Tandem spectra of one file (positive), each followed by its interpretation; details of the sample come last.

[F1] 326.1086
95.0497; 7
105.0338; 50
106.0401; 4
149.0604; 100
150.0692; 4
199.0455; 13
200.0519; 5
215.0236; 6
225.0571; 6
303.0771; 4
Ranked ion formulas (unconfirmed): C15H20NO5S+ (95% of fragment height). Retention 367 s.

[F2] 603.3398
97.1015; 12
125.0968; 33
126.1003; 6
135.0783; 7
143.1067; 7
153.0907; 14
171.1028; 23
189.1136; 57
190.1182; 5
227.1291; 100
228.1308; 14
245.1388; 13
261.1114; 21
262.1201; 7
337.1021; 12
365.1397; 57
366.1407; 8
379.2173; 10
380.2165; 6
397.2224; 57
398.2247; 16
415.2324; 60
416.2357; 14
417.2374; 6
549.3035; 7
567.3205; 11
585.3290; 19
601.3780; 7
Tentative composition C30H51O12+. Retention 350 s.
Peak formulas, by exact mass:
m/z 585.3290 C30H49O11+ loss of H2O
m/z 567.3205 C30H47O10+ loss of 2 H2O
m/z 549.3035 C30H45O9+ loss of 3 H2O
m/z 415.2324 C21H35O8+
m/z 397.2224 C21H33O7+
m/z 261.1114 C15H17O4+
m/z 245.1388 C12H21O5+
m/z 227.1291 C12H19O4+
m/z 189.1136 C9H17O4+
m/z 171.1028 C9H15O3+
m/z 153.0907 C9H13O2+
m/z 143.1067 C8H15O2+
m/z 125.0968 C8H13O+
m/z 97.1015 C7H13+

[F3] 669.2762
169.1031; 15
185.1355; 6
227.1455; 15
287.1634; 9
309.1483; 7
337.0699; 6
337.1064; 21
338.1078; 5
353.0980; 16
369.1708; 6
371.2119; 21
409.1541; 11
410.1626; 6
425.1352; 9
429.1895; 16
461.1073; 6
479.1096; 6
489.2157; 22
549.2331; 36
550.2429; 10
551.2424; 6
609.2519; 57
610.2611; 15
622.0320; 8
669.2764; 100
Ion C30H46NaO15+, likely [M+Na]+ of C30H46O15; structure open. A better scan would help confirm this. Retention 323 s.
Peak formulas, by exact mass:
m/z 669.2764 C30H46NaO15+ (precursor)
m/z 609.2519 C28H42NaO13+ loss of C2H4O2
m/z 551.2424 C26H40NaO11+
m/z 479.1096 C18H23O15+
m/z 429.1895 C22H30NaO7+
m/z 369.1708 C20H26NaO5+
m/z 227.1455 C16H19O+
m/z 169.1031 C13H13+

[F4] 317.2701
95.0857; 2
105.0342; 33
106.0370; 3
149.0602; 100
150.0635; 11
Ion C18H37O4+, likely [M+H]+ of C18H36O4; structure open. Retention 373 s.

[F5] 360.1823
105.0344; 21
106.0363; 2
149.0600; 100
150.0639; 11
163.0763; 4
Tentative composition C20H26NO5+. Retention 361 s.
Peak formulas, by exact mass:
m/z 163.0763 C10H11O2+
m/z 149.0600 C9H9O2+
m/z 105.0344 C7H5O+

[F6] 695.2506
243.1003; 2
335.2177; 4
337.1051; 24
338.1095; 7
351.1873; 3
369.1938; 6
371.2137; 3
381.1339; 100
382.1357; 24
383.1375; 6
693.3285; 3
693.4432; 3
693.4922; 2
Ranked ion formulas (unconfirmed): C28H43N2O18+ (88% of fragment height). Retention 354 s.

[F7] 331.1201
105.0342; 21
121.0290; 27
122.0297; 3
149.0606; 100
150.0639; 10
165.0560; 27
Ion C18H19O6+, likely [M+H]+ of C18H18O6; structure open. Likely class: Benzene and substituted derivatives. A better scan would help confirm this. Retention 310 s.
Peak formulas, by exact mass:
m/z 165.0560 C9H9O3+
m/z 149.0606 C9H9O2+
m/z 121.0290 C7H5O2+
m/z 105.0342 C7H5O+
Candidates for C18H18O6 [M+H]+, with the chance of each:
O=C(OCCOCCOC(=O)c1ccc(O)cc1)c1ccccc1 (in silico) 15%
O=C(OCCOCCOC(=O)c1ccccc1O)c1ccccc1 (in silico) 6%
other 79%

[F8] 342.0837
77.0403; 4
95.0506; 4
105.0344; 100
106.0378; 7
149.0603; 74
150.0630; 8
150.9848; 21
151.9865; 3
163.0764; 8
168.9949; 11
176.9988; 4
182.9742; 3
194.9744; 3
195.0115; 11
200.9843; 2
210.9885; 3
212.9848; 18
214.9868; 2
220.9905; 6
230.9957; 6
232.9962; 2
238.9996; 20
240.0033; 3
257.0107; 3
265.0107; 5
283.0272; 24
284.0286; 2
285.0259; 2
Likely calcium adduct ion: CaC17H19N2OCl+. Retention 359 s.

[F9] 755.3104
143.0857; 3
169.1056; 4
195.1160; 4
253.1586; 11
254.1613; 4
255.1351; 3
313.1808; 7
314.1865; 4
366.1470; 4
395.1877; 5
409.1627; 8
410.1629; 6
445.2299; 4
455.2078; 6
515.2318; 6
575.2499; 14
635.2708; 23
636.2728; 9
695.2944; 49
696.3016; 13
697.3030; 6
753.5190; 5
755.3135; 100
Tentative composition C34H52NaO17+. Retention 331 s.
Peak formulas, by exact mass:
m/z 755.3135 C34H52NaO17+ (precursor)
m/z 575.2499 C28H40NaO11+
m/z 445.2299 C18H37O12+
m/z 255.1351 C15H20NaO2+
m/z 143.0857 C11H11+

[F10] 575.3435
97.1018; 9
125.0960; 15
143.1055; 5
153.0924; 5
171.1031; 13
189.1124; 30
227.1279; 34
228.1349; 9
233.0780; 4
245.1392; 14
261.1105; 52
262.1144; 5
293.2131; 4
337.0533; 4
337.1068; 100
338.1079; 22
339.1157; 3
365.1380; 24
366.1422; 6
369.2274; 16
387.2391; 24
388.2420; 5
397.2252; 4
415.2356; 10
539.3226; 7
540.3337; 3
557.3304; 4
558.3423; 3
Tentative composition C29H51O11+. Retention 343 s.
Peak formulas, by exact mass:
m/z 539.3226 C29H47O9+ loss of 2 H2O
m/z 415.2356 C21H35O8+
m/z 397.2252 C21H33O7+
m/z 387.2391 C20H35O7+
m/z 369.2274 C20H33O6+
m/z 261.1105 C15H17O4+
m/z 245.1392 C12H21O5+
m/z 227.1279 C12H19O4+
m/z 189.1124 C9H17O4+
m/z 171.1031 C9H15O3+
m/z 153.0924 C9H13O2+
m/z 143.1055 C8H15O2+
m/z 125.0960 C8H13O+
m/z 97.1018 C7H13+

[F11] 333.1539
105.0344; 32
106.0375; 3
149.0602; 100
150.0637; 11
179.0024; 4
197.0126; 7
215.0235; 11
Likely Diethylene glycol dibenzoate, O=C(OCCOCCOC(=O)c1ccccc1)c1ccccc1 (C18H18O5, [M+NH4]+). What was isolated is the M+1 isotope of that ion. Retention 362 s.

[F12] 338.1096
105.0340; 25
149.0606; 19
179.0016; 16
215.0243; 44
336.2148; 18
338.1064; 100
Tentative composition C18H18NaO5+. What was isolated is the M+1 isotope of that ion. Retention 315 s.

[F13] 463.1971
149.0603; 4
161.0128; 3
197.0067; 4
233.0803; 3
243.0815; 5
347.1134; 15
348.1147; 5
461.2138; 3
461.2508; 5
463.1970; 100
Ion C22H32NaO9+, likely [M+Na]+ of C22H32O9; structure open. A better scan would help confirm this. Retention 321 s.
Peak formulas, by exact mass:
m/z 463.1970 C22H32NaO9+ (precursor)
m/z 347.1134 C16H20NaO7+
m/z 149.0603 C9H9O2+

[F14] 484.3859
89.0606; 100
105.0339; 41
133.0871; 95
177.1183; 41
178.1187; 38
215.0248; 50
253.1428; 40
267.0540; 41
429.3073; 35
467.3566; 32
Ion C24H54NO8+, likely [M+NH4]+ of C24H50O8; structure open. A better scan would help confirm this. Retention 383 s.
Peak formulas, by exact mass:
m/z 467.3566 C24H51O8+ loss of NH3
m/z 253.1428 C14H21O4+
m/z 133.0871 C6H13O3+
m/z 105.0339 C7H5O+
m/z 89.0606 C4H9O2+
Candidates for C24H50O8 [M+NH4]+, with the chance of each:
CCCCCCCCCCOCCOCCOCCOCCOCCOCCOCCO 29%
other 71%

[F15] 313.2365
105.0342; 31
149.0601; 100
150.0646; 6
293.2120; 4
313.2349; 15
Ranked ion formulas (unconfirmed): C18H33O4+ (89% of fragment height). Top candidate: [M+H]+ of C18H32O4. Assuming C18H33O4+: assigned ions: 149.0601 C9H9O2+, 105.0342 C7H5O+. Retention 377 s.

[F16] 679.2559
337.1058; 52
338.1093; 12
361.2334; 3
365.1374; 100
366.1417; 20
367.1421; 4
Ion C38H40NaO10+, likely [2M+Na]+ of C19H20O5; structure open. This ion alone may not settle the call. Retention 373 s.

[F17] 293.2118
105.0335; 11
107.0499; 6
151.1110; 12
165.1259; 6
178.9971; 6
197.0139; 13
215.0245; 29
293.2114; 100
Ion formula C18H29O3+; adduct and structure open. A better scan would help confirm this. Retention 378 s.

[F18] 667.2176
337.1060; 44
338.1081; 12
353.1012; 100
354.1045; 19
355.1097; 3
Ranked ion formulas (unconfirmed): C38H35O11+ (93% of fragment height). Retention 310 s.

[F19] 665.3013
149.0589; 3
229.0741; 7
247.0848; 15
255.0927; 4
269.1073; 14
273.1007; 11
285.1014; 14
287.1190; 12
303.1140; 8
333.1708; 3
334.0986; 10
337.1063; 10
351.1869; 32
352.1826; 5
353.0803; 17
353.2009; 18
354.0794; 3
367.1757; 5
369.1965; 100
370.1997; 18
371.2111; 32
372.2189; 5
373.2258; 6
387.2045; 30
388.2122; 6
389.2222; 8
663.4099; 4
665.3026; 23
Unknown. Retention 358 s.

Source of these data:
Species: Homo sapiens
MS platform: maXis
Preparation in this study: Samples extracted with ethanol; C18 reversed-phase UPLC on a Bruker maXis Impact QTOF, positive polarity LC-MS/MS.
Clinical group: healthy late preterm infant
Method: C18 RP-UPLC maXis Impact positive mode
Material: skin swab
